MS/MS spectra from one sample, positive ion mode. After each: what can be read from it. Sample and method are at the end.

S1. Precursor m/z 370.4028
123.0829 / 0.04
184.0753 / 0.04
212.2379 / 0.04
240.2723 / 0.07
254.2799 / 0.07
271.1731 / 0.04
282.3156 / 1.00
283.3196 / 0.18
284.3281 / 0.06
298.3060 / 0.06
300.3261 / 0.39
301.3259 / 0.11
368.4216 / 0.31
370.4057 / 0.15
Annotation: Best ion formula, uncertain: C24H52NO+. A better scan would help confirm this. (p = 0.83). RT 675 s.

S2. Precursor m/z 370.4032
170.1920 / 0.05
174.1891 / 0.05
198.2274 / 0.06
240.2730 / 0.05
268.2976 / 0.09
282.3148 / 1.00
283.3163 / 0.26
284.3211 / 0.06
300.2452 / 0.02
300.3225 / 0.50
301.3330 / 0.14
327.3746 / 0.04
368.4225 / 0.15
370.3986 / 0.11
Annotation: Best ion formula, uncertain: C24H52NO+. A better scan would help confirm this. RT 676 s.

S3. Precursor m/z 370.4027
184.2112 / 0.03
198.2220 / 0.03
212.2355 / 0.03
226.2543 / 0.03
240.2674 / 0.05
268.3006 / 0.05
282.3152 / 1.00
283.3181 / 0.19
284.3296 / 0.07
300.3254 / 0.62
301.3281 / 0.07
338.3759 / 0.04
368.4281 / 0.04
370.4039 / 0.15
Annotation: Best ion formula, uncertain: C24H52NO+. A better scan would help confirm this. (p = 0.82). RT 680 s.

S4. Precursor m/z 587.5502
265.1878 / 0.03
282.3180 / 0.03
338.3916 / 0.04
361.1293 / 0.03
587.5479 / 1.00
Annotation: Best ion formula, uncertain: C36H72N2NaO2+. This ion alone may not settle the call. (p = 0.71). RT 682 s.

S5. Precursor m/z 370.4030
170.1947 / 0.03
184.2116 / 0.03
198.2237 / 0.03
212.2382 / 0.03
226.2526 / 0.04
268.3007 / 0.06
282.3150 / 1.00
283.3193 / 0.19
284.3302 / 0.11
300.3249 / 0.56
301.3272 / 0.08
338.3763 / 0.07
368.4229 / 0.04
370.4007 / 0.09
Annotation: Best ion formula, uncertain: C24H52NO+. A better scan would help confirm this. (p = 0.79). RT 683 s.

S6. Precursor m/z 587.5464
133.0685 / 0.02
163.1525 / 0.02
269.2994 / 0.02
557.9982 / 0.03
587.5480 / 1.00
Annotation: Composition C36H72N2NaO2+; not identified further. This ion alone may not settle the call. RT 683 s.

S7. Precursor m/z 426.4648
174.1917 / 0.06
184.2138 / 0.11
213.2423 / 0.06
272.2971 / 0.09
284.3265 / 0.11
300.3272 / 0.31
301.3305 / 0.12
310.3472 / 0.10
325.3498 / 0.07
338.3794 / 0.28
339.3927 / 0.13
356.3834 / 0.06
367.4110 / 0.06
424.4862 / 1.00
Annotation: Best ion formula, uncertain: C28H60NO+. A better scan would help confirm this. Some main peaks are unassigned, so the spectrum may be mixed. RT 683 s.

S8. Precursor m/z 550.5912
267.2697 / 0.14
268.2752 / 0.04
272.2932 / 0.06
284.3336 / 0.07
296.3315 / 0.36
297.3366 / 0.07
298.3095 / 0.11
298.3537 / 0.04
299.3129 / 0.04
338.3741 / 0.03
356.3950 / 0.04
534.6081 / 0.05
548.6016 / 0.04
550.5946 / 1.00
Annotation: Main product ions: 296.3315 C20H42N+, 267.2697 C18H35O+. Best ion formula, uncertain: C37H76NO+. (p = 0.83). RT 691 s.

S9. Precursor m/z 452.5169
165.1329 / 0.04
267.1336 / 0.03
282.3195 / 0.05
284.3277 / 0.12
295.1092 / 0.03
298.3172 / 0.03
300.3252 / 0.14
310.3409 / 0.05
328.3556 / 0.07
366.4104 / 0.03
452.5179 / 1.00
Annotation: Best ion formula, uncertain: C31H66N+. RT 693 s.

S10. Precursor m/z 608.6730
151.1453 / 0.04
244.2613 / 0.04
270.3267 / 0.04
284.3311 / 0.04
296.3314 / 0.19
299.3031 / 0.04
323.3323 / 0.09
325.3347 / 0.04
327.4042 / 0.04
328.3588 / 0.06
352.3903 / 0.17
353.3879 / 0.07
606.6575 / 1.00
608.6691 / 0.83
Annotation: Best ion formula, uncertain: C41H86NO+. A better scan would help confirm this. RT 693 s.

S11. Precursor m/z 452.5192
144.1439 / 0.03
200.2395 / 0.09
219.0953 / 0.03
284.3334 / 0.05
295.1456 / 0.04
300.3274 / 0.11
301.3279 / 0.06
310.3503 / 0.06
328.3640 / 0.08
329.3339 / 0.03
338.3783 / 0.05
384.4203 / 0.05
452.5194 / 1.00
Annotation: Best ion formula, uncertain: C31H66N+. A better scan would help confirm this. RT 697 s.

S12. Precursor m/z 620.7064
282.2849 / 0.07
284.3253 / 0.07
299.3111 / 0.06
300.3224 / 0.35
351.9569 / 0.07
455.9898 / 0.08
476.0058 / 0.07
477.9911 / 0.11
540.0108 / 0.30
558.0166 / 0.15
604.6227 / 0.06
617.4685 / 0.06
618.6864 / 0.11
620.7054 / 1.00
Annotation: Likely inorganic or metal-containing ion. A better scan would help confirm this. (p = 0.61). RT 708 s.

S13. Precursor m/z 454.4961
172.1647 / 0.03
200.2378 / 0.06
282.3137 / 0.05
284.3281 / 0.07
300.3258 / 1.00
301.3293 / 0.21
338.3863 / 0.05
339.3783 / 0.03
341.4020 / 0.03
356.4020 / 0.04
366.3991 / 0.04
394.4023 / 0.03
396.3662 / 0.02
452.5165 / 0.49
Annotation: Main product ions: 300.3258 C19H42NO+, 200.2378 C13H30N+. Best ion formula, uncertain: C30H64NO+. (p = 0.81). RT 715 s.

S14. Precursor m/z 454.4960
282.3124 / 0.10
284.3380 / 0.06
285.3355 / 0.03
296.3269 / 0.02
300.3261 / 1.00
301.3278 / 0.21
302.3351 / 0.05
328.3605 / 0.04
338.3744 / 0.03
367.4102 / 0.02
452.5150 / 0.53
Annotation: Fragments: 328.3605 C21H46NO+, 300.3261 C19H42NO+. Best ion formula, uncertain: C30H64NO+. (p = 0.81). RT 716 s.

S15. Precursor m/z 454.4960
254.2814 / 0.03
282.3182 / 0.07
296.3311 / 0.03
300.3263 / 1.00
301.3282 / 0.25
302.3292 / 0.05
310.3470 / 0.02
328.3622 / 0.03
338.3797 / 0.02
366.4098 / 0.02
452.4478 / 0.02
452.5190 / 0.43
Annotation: Assigned ions: 300.3263 C19H42NO+, 282.3182 C19H40N+. Best ion formula, uncertain: C30H64NO+. (p = 0.81). RT 718 s.

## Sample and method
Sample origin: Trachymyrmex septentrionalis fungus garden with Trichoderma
Instrument: impact
Sample: material: fungus garden; treatment: Trichoderma sp. JKS1884; extract: dichloromethane-methanol 2:1
Title: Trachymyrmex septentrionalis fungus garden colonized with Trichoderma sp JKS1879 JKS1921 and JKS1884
